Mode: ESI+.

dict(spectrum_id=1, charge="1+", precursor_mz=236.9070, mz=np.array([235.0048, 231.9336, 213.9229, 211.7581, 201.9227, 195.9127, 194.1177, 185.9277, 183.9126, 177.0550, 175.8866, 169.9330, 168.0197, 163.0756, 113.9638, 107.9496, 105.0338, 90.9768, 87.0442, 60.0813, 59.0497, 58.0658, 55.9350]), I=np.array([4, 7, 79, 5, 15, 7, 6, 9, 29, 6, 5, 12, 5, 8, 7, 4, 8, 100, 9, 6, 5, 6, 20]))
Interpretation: Likely inorganic or metal-containing ion. Estimated probability 0.80. tR 0.2 min.

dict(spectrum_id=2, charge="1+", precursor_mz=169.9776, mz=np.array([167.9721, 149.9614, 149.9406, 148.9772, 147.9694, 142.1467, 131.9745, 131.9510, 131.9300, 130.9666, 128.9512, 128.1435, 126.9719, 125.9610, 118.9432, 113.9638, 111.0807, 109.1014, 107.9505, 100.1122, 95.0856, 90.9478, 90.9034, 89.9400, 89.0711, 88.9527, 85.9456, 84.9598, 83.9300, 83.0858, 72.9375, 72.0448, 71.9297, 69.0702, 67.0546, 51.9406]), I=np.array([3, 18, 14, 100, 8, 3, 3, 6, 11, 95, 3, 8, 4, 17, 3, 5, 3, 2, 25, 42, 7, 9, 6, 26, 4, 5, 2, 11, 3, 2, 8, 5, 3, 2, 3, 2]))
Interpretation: Likely inorganic or metal-containing ion. Estimated probability 0.80. tR 0.1 min.

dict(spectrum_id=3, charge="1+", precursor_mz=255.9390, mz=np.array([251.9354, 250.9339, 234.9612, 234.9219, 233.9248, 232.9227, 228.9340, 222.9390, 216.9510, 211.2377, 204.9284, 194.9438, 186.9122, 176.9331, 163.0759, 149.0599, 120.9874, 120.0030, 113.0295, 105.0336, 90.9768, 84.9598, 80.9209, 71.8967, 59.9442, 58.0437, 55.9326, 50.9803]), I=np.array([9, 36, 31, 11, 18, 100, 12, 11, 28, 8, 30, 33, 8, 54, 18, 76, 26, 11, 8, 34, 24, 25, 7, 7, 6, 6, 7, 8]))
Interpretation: Likely inorganic or metal-containing ion. Estimated probability 0.80. tR 0.2 min.

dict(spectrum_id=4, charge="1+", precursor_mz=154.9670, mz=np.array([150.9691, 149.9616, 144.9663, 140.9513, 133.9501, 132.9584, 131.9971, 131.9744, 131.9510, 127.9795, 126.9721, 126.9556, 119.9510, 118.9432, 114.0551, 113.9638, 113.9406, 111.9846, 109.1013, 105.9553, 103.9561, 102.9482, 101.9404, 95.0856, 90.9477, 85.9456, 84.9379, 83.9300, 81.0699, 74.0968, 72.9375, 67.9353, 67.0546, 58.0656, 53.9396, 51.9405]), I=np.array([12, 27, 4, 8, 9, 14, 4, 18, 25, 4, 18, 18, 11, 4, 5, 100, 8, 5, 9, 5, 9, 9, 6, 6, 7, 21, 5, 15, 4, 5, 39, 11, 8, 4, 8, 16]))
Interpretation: Likely inorganic or metal-containing ion. Estimated probability 0.80. tR 0.2 min.

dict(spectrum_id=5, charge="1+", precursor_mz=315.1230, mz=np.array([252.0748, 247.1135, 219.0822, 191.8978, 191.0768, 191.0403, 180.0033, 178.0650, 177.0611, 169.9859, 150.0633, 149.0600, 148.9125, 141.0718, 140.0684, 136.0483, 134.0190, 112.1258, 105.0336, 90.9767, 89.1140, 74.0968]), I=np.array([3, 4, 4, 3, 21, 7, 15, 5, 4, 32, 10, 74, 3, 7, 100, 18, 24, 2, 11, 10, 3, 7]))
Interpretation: Tentative composition C18H19O5+. A better scan would help confirm this. Some main peaks are unassigned, so the spectrum may be mixed. tR 0.2 min.

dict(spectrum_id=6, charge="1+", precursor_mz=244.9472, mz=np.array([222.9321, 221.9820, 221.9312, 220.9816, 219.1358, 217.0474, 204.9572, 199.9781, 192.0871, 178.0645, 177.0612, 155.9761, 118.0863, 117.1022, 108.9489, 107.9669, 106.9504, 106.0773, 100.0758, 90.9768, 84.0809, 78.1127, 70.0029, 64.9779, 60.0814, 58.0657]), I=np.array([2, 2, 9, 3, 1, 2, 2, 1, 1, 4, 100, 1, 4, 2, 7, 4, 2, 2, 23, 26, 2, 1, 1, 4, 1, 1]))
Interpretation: Likely inorganic or metal-containing ion. A better scan would help confirm this. Estimated probability 0.78. tR 0.2 min.

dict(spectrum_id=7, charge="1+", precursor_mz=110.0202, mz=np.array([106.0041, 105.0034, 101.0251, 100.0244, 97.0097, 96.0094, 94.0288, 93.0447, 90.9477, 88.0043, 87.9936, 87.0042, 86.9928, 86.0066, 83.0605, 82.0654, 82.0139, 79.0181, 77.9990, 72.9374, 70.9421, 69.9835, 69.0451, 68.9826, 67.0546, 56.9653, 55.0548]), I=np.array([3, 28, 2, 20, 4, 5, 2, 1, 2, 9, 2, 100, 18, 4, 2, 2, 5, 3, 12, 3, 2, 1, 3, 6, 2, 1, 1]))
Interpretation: Reads as magnesium adduct ion (MgC2H4N3O+). Estimated probability 0.65. tR 0.2 min.

dict(spectrum_id=8, charge="1+", precursor_mz=360.1810, mz=np.array([307.3068, 275.8921, 240.9549, 225.9148, 224.9277, 191.0772, 190.9778, 172.9674, 164.0791, 163.0755, 162.0500, 116.9329, 106.0370, 105.0336, 104.9924, 91.8901, 90.9768]), I=np.array([2, 8, 3, 22, 8, 6, 3, 4, 6, 100, 2, 2, 6, 39, 10, 3, 33]), ion=["", "", "", "", "", "", "", "", "", "C10H11O2+", "", "", "", "C7H5O+", "", "", ""])
Interpretation: Tentatively Di(propylene glycol) dibenzoate, CC(COCC(C)OC(=O)c1ccccc1)OC(=O)c1ccccc1 or a related isomer (C20H22O5, [M+NH4]+). Likely class: Benzene and substituted derivatives. A better scan would help confirm this. Estimated probability 0.63. tR 0.2 min.
Chance of each structure for C20H22O5 [M+NH4]+: Di(propylene glycol) dibenzoate, CC(COCC(C)OC(=O)c1ccccc1)OC(=O)c1ccccc1 0.20; 2-(2-benzoyloxypropoxy)propyl benzoate, CC(COC(=O)c1ccccc1)OCC(C)OC(=O)c1ccccc1 0.10; 3-(3-benzoyloxypropoxy)propyl benzoate, O=C(OCCCOCCCOC(=O)c1ccccc1)c1ccccc1 0.10; 2-(1-benzoyloxypropan-2-yloxy)propyl benzoate, CC(COC(=O)c1ccccc1)OC(C)COC(=O)c1ccccc1 0.06; other 0.54

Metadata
Organism or sample type: Mus musculus
Instrument: Q Exactive
Method: C18 positive mode DDA Q Exactive
Material: serum
Data set: Maternal Infant Mouse Antibiotics
